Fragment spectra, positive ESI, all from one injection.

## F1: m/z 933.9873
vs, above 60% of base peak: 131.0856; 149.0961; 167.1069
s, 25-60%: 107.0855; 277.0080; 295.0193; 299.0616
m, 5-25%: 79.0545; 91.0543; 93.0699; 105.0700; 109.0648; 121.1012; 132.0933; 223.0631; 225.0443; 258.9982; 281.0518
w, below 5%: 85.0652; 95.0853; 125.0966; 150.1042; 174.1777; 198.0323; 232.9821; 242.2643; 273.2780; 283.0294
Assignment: Fragments with one fitting formula: 167.1069 C10H15O2+, 149.0961 C10H13O+, 131.0856 C10H11+, 121.1012 C9H13+, 109.0648 C7H9O+, 107.0855 C8H11+, 105.0700 C8H9+, 93.0699 C7H9+, 91.0543 C7H7+, 79.0545 C6H7+. tR 12.0 min.

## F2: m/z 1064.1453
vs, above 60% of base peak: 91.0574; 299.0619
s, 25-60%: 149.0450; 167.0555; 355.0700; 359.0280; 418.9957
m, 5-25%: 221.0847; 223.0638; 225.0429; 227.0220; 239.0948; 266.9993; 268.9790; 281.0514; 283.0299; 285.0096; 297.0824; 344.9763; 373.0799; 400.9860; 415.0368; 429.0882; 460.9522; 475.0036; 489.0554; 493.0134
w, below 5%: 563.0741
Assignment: Reads as siloxane background ion. tR 12.5 min.

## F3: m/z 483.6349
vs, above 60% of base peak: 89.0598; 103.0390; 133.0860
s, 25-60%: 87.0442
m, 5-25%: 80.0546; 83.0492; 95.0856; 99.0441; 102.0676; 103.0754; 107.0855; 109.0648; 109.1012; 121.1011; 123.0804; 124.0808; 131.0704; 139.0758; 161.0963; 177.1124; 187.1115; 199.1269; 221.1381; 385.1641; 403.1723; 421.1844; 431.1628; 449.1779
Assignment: Fragments with one fitting formula: 139.0758 C8H11O2+, 133.0860 C6H13O3+, 131.0704 C6H11O3+, 123.0804 C8H11O+, 121.1011 C9H13+, 109.1012 C8H13+, 109.0648 C7H9O+, 107.0855 C8H11+, 103.0754 C5H11O2+, 103.0390 C4H7O3+, 99.0441 C5H7O2+, 95.0856 C7H11+, 89.0598 C4H9O2+, 87.0442 C4H7O2+, 83.0492 C5H7O+. Possible markers: 133.0860 (polyethylene glycol unit), 89.0598 (polyethylene glycol unit). tR 6.3 min.

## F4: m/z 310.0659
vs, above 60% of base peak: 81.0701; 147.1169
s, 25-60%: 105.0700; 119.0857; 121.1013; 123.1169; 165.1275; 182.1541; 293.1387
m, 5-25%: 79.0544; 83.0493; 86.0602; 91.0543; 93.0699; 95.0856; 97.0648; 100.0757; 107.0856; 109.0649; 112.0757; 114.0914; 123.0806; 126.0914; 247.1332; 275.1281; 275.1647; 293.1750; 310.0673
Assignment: Candidate ion formulas, none certain: C15H17ClNO2S+, score 0.72. If right, neutral C15H16ClNO2S, [M+H]+. Assuming C15H17ClNO2S+: peaks explained: 147.1169 C11H15+, 126.0914 C7H12NO+, 123.1169 C9H15+, 123.0806 C8H11O+, 121.1013 C9H13+, 119.0857 C9H11+, 114.0914 C6H12NO+, 112.0757 C6H10NO+, 109.0649 C7H9O+, 107.0856 C8H11+, 105.0700 C8H9+, 100.0757 C5H10NO+, 97.0648 C6H9O+, 95.0856 C7H11+, 93.0699 C7H9+, 91.0543 C7H7+, 86.0602 C4H8NO+, 83.0493 C5H7O+, 81.0701 C6H9+, 79.0544 C6H7+. tR 7.2 min.

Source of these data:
Source given for the study: environmental samples
Acquired on: Q Exactive
Preparation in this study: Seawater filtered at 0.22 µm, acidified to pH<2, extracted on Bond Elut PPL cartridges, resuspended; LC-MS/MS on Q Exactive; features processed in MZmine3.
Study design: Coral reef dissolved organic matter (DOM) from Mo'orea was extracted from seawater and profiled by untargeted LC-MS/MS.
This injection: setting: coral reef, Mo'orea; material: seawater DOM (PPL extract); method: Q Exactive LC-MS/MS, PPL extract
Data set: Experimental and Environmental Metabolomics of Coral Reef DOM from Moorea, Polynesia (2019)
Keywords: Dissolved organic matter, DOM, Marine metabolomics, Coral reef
